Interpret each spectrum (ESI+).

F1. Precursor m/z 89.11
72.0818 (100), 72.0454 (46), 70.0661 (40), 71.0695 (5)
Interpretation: By mass alone: 72.0818 C4H10N+. No confident formula. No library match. tR 12.9 min.

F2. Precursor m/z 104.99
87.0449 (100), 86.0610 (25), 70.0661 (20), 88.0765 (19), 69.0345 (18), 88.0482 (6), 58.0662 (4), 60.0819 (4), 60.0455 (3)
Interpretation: No confident formula. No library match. tR 12.9 min.

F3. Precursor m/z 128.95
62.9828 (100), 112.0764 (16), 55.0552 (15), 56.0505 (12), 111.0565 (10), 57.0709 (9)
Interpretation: No confident formula. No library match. tR 12.9 min.

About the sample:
Species: Geodermatophilaceae_bacterium
Acquired on: Q Exactive
Preparation in this study: Spent medium analysed by LC-MS/MS on a Q Exactive in positive mode.
Material: spent medium
Method: Q Exactive, positive mode, LC-MS/MS
Strain: URHB0062
Treatment: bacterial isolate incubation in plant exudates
Title: Avena isolates exudates uptake
